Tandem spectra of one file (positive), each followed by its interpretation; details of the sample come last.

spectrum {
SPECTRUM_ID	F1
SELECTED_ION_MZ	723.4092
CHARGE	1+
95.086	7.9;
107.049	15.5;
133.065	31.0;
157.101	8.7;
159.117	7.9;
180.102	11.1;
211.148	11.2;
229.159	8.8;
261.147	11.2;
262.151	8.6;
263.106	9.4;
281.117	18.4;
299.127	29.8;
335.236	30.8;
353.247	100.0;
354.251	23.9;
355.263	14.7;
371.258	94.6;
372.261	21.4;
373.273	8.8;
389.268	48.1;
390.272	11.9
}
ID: Fragments with one fitting formula: 159.117 C12H15+, 157.101 C12H13+, 95.086 C7H11+. No confident formula. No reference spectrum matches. RT 3.7 min.

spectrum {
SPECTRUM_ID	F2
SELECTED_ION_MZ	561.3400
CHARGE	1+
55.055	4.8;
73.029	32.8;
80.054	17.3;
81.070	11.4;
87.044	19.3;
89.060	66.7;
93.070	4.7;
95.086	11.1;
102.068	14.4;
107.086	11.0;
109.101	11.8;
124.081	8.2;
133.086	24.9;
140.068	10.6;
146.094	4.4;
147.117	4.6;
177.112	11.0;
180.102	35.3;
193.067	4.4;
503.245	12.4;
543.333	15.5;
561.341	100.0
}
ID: Best ion formula, uncertain: C30H50NaO8+. A better scan would help confirm this. (p = 0.65). RT 3.8 min.
Peak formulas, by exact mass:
- 561.341 C30H50NaO8+ precursor
- 543.333 C30H48NaO7+ (loss of H2O)
- 147.117 C11H15+
- 109.101 C8H13+
- 107.086 C8H11+
- 95.086 C7H11+
- 93.070 C7H9+
- 87.044 C4H7O2+
- 81.070 C6H9+
- 73.029 C3H5O2+
- 55.055 C4H7+

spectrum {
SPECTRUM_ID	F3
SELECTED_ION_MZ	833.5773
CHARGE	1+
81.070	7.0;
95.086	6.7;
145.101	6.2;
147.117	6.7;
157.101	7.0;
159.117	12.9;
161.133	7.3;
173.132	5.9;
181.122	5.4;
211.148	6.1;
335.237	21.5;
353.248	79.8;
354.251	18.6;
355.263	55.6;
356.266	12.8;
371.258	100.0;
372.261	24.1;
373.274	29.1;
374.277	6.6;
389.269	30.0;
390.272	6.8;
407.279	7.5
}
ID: Fragments with one fitting formula: 173.132 C13H17+, 161.133 C12H17+, 159.117 C12H15+, 157.101 C12H13+, 147.117 C11H15+, 145.101 C11H13+, 95.086 C7H11+, 81.070 C6H9+. No confident formula. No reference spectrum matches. RT 3.7 min.

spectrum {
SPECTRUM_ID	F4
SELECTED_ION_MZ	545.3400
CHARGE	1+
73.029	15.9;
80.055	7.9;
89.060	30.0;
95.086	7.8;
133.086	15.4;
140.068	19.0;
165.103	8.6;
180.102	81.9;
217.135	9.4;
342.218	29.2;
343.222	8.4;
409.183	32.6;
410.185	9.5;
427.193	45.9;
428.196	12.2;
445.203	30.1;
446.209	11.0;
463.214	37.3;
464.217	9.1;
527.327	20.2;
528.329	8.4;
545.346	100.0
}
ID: Fragments with one fitting formula: 95.086 C7H11+, 89.060 C4H9O2+, 73.029 C3H5O2+. Often a marker: 89.060 (polyethylene glycol unit); isomers are possible. No confident formula. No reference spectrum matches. RT 3.8 min.

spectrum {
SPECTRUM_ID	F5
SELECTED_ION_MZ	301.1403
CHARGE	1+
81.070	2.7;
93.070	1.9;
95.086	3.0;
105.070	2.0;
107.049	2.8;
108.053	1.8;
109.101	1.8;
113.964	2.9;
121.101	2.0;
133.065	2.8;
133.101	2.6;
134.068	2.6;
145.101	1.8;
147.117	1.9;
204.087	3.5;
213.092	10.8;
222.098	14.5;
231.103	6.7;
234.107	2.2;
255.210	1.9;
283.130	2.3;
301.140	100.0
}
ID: C16H22NaO4+; most likely C16H22O4 as [M+Na]+. No structure assigned. A better scan would help confirm this. (p = 0.77). RT 3.7 min.
Peak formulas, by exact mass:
- 301.140 C16H22NaO4+ precursor
- 283.130 C16H20NaO3+ (loss of H2O)
- 231.103 C14H15O3+ (loss of C2H7NaO)
- 213.092 C14H13O2+ (loss of C2H9NaO2)
- 147.117 C11H15+
- 145.101 C11H13+
- 133.101 C10H13+
- 133.065 C9H9O+
- 121.101 C9H13+
- 109.101 C8H13+
- 107.049 C7H7O+
- 105.070 C8H9+
- 95.086 C7H11+
- 93.070 C7H9+
- 81.070 C6H9+

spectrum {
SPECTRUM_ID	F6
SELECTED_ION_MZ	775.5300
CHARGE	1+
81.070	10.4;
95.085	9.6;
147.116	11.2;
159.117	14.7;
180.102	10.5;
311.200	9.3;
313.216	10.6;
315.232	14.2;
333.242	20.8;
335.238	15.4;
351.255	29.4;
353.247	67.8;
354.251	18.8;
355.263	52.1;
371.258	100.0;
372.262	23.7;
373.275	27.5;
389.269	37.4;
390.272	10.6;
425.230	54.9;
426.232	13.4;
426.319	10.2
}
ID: Fragments with one fitting formula: 159.117 C12H15+, 147.116 C11H15+, 95.085 C7H11+, 81.070 C6H9+. No confident formula. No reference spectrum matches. RT 3.7 min.

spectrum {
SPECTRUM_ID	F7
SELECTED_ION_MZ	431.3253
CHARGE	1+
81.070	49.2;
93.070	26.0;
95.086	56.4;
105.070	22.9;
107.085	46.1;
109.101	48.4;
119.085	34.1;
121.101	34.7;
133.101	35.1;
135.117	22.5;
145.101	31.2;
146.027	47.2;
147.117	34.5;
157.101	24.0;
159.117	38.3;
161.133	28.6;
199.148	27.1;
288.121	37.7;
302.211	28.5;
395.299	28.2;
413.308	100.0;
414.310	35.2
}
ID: Fragments with one fitting formula: 161.133 C12H17+, 159.117 C12H15+, 157.101 C12H13+, 147.117 C11H15+, 145.101 C11H13+, 135.117 C10H15+, 133.101 C10H13+, 121.101 C9H13+, 119.085 C9H11+, 109.101 C8H13+, 107.085 C8H11+, 105.070 C8H9+, 95.086 C7H11+, 93.070 C7H9+, 81.070 C6H9+. No confident formula. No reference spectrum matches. RT 3.7 min.

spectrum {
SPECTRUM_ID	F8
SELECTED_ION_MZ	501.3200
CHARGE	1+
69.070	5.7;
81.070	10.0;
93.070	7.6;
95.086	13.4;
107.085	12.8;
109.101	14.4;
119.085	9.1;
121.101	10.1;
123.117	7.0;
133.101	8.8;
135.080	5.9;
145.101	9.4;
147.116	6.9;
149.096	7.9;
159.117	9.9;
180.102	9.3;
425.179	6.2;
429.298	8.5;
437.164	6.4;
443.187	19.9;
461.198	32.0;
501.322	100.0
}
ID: Ion formula C30H45O6+; adduct and structure open. (p = 0.99). RT 3.8 min.
Peak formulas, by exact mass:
- 501.322 C30H45O6+ precursor
- 429.298 C27H41O4+ (loss of C3H4O2)
- 159.117 C12H15+
- 149.096 C10H13O+
- 147.116 C11H15+
- 145.101 C11H13+
- 135.080 C9H11O+
- 133.101 C10H13+
- 123.117 C9H15+
- 121.101 C9H13+
- 119.085 C9H11+
- 109.101 C8H13+
- 107.085 C8H11+
- 95.086 C7H11+
- 93.070 C7H9+
- 81.070 C6H9+
- 69.070 C5H9+

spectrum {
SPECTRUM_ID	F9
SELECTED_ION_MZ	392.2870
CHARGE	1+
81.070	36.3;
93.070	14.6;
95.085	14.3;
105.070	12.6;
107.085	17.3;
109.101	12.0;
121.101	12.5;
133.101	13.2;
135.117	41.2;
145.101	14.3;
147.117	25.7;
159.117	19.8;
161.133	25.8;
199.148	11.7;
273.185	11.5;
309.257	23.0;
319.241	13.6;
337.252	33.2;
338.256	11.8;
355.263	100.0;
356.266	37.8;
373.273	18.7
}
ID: Best ion formula, uncertain: C24H39O4+. The selected precursor is its M+1 isotope peak. (p = 0.88). RT 3.8 min.

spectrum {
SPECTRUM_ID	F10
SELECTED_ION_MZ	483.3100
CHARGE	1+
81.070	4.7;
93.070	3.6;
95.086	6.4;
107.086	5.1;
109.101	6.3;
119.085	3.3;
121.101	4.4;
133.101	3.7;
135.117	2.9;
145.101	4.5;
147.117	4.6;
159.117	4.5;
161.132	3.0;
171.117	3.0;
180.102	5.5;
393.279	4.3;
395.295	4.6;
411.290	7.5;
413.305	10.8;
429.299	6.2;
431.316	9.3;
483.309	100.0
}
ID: Best ion formula, uncertain: C28H44NaO5+. (p = 0.59). RT 3.8 min.
Peak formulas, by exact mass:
- 483.309 C28H44NaO5+ precursor
- 411.290 C27H39O3+ (loss of CH5NaO2)
- 395.295 C27H39O2+ (loss of CH5NaO3)
- 393.279 C27H37O2+ (loss of CH7NaO3)
- 171.117 C13H15+
- 161.132 C12H17+
- 159.117 C12H15+
- 147.117 C11H15+
- 145.101 C11H13+
- 135.117 C10H15+
- 133.101 C10H13+
- 121.101 C9H13+
- 119.085 C9H11+
- 109.101 C8H13+
- 107.086 C8H11+
- 95.086 C7H11+
- 93.070 C7H9+
- 81.070 C6H9+

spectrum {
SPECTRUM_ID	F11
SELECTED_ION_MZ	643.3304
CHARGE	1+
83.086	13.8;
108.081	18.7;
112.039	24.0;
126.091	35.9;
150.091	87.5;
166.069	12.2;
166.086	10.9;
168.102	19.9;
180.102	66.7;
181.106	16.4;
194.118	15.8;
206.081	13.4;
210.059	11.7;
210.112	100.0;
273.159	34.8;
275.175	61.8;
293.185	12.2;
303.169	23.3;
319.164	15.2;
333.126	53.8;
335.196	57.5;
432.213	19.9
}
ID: Fragments with one fitting formula: 112.039 C5H6NO2+, 108.081 C7H10N+, 83.086 C6H11+. No confident formula. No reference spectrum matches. RT 3.7 min.

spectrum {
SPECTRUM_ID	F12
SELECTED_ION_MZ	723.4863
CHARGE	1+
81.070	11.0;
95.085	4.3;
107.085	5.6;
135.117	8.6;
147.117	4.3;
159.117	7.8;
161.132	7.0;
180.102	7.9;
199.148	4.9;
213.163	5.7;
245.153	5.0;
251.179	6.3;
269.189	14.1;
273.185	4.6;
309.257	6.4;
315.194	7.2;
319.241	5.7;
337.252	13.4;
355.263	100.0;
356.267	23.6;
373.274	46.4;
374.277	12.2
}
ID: Fragments with one fitting formula: 161.132 C12H17+, 159.117 C12H15+, 135.117 C10H15+, 107.085 C8H11+, 81.070 C6H9+. No confident formula. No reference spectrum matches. RT 3.8 min.

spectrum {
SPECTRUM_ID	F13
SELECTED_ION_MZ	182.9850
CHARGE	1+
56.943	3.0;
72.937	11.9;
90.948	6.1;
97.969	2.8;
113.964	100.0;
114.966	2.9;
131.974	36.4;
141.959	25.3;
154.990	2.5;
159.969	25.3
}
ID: Reads as inorganic or metal-containing ion. (p = 0.80). RT 3.8 min.

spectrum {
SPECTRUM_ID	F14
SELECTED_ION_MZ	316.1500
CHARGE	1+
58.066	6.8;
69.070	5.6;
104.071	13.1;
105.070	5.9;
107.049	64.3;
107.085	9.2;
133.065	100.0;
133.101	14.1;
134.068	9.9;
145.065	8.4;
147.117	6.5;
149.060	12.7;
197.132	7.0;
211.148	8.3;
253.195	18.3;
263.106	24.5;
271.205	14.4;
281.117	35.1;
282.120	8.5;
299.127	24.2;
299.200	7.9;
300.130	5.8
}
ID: Fragments with one fitting formula: 147.117 C11H15+, 133.101 C10H13+, 107.085 C8H11+, 105.070 C8H9+, 104.071 C4H10NO2+, 69.070 C5H9+, 58.066 C3H8N+. No confident formula. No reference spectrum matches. RT 3.7 min.

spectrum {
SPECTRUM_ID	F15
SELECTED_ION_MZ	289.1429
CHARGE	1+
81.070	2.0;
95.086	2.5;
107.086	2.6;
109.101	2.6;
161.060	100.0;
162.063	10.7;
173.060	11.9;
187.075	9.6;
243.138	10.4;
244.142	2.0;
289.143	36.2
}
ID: [M+H]+ of C17H20O4; best candidate, uncertain: CC1(C(=O)O)CCCC2(C)c3ccc(O)cc3C(=O)CC12. (p = 0.65). RT 3.8 min.
Candidates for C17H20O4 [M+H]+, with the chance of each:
- CC1(C(=O)O)CCCC2(C)c3ccc(O)cc3C(=O)CC12 (0.65)
- CC1(C(=O)O)CCCC2(C)c3cc(O)ccc3C(=O)CC12 (in silico) (0.03)
- other (0.32)
Peak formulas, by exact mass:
- 289.143 C17H21O4+ precursor
- 243.138 C16H19O2+ (loss of CH2O2)
- 187.075 C12H11O2+
- 173.060 C11H9O2+
- 161.060 C10H9O2+

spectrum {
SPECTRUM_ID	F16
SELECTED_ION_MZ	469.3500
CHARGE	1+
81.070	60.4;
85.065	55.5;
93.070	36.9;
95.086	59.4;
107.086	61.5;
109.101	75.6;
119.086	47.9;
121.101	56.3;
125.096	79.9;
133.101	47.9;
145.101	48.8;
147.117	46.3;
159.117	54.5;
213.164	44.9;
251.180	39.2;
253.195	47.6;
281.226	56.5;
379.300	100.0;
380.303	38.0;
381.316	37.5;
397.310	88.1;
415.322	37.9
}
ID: C27H49O6+; most likely C27H48O6 as [M+H]+. No structure assigned. Class: Steroids and steroid derivatives. (p = 0.88). RT 3.8 min.
Peak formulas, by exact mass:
- 415.322 C27H43O3+ (loss of 3 H2O)
- 397.310 C27H41O2+ (loss of H8O4)
- 379.300 C27H39O+ (loss of H10O5)
- 253.195 C19H25+
- 251.180 C19H23+
- 213.164 C16H21+
- 159.117 C12H15+
- 147.117 C11H15+
- 145.101 C11H13+
- 133.101 C10H13+
- 125.096 C8H13O+
- 121.101 C9H13+
- 119.086 C9H11+
- 109.101 C8H13+
- 107.086 C8H11+
- 95.086 C7H11+
- 93.070 C7H9+
- 85.065 C5H9O+
- 81.070 C6H9+

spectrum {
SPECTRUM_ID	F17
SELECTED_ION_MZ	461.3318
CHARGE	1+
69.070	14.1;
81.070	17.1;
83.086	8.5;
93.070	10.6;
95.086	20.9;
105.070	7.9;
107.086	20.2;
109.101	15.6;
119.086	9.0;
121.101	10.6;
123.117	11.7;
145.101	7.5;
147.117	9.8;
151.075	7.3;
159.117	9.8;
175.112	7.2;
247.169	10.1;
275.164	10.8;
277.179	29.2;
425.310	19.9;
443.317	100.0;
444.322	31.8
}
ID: Mass differences fit 2 H2O to 425.310. Fragments with one fitting formula: 159.117 C12H15+, 147.117 C11H15+, 145.101 C11H13+, 123.117 C9H15+, 121.101 C9H13+, 119.086 C9H11+, 109.101 C8H13+, 107.086 C8H11+, 105.070 C8H9+, 95.086 C7H11+, 93.070 C7H9+, 83.086 C6H11+, 81.070 C6H9+, 69.070 C5H9+. No confident formula. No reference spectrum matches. RT 3.8 min.

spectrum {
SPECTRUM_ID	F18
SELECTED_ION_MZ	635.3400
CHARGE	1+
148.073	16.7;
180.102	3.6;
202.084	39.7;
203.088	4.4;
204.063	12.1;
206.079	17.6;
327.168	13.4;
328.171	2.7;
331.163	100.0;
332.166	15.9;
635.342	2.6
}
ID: C33H48N4NaO7+; most likely C33H48N4O7 as [M+Na]+. No structure assigned. This ion alone may not settle the call. (p = 0.80). RT 3.8 min.
Peak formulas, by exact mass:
- 635.342 C33H48N4NaO7+ precursor
- 206.079 C9H13NNaO3+
- 204.063 C9H11NNaO3+
- 202.084 C10H13NNaO2+
- 148.073 C7H11NNaO+

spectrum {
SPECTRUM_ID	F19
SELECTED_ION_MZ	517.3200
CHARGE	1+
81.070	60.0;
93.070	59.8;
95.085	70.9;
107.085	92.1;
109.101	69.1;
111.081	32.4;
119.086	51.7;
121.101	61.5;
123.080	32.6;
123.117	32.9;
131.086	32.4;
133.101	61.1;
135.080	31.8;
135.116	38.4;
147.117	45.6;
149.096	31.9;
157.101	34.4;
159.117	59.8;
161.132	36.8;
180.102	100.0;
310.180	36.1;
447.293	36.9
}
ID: Fragments with one fitting formula: 161.132 C12H17+, 159.117 C12H15+, 157.101 C12H13+, 147.117 C11H15+, 135.116 C10H15+, 133.101 C10H13+, 131.086 C10H11+, 123.117 C9H15+, 121.101 C9H13+, 119.086 C9H11+, 109.101 C8H13+, 107.085 C8H11+, 95.085 C7H11+, 93.070 C7H9+, 81.070 C6H9+. No confident formula. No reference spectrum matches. RT 3.8 min.

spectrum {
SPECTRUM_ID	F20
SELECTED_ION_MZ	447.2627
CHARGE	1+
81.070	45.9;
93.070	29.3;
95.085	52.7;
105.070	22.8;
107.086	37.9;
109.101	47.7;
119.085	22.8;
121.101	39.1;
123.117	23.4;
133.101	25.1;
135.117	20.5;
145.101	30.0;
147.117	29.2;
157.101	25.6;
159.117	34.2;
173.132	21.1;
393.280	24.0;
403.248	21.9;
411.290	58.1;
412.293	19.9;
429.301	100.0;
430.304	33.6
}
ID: Fragments with one fitting formula: 173.132 C13H17+, 159.117 C12H15+, 157.101 C12H13+, 147.117 C11H15+, 145.101 C11H13+, 135.117 C10H15+, 133.101 C10H13+, 123.117 C9H15+, 121.101 C9H13+, 119.085 C9H11+, 109.101 C8H13+, 107.086 C8H11+, 105.070 C8H9+, 95.085 C7H11+, 93.070 C7H9+, 81.070 C6H9+. No confident formula. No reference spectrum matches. RT 3.7 min.

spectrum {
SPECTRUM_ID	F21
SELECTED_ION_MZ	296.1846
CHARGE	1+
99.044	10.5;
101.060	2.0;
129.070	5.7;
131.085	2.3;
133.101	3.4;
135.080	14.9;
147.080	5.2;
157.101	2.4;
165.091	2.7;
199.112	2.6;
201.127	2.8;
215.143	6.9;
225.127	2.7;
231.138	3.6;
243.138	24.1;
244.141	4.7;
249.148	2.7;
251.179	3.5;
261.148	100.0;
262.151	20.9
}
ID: Best ion formula, uncertain: C16H26NO4+. (p = 0.52). RT 3.7 min.
Peak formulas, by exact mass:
- 261.148 C16H21O3+ (loss of H2O + NH3)
- 243.138 C16H19O2+ (loss of 2 H2O + NH3)
- 215.143 C15H19O+ (loss of CH7NO3)
- 147.080 C10H11O+
- 135.080 C9H11O+
- 129.070 C10H9+
- 99.044 C5H7O2+

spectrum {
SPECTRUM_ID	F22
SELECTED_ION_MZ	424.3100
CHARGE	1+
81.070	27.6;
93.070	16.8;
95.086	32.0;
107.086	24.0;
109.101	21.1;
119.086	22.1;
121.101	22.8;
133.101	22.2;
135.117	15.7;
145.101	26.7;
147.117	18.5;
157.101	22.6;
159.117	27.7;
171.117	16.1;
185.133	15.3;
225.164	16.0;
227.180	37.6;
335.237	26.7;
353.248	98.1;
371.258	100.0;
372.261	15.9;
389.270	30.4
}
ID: Fragments with one fitting formula: 171.117 C13H15+, 159.117 C12H15+, 157.101 C12H13+, 147.117 C11H15+, 145.101 C11H13+, 135.117 C10H15+, 133.101 C10H13+, 121.101 C9H13+, 119.086 C9H11+, 109.101 C8H13+, 107.086 C8H11+, 95.086 C7H11+, 93.070 C7H9+, 81.070 C6H9+. No confident formula. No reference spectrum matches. RT 3.8 min.

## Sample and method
Organism: Rattus norvegicus
Mass spectrometer: Q Exactive
Preparation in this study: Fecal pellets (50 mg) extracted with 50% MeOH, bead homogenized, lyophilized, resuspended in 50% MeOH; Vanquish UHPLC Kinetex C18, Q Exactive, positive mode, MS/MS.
This injection: material: feces
Study: ONR RatStudy
MassIVE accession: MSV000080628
